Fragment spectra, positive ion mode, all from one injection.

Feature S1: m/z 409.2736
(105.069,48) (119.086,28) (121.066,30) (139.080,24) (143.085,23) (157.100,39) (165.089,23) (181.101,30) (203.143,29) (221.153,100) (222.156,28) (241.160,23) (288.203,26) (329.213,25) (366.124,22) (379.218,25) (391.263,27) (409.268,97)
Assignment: Losses from the precursor: H2O to 391.263. By mass alone: 143.085 C11H11+, 119.086 C9H11+. It comes off at 8.4 min.

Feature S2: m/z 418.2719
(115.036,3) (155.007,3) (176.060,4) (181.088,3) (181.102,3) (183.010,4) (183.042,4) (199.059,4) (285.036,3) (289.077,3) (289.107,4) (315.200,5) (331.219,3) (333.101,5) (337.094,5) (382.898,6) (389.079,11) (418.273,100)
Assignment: Ion formula C26H37NNaO2+; adduct and structure open. Another ion of the same compound would help confirm this. It comes off at 8.5 min.

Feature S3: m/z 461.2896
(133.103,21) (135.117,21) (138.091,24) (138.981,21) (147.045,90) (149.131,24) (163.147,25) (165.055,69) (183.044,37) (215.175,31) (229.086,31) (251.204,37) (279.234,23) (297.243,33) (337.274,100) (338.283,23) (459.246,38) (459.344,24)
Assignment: Best ion formula, uncertain: C27H41O6+. It comes off at 8.5 min.

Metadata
Sample origin: Citrus sinensis
MS platform: maXis 4G
Preparation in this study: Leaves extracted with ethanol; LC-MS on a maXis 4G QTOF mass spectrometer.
Sample metadata: method: maXis 4G LC-MS; extract: ethanol; material: leaf
Study: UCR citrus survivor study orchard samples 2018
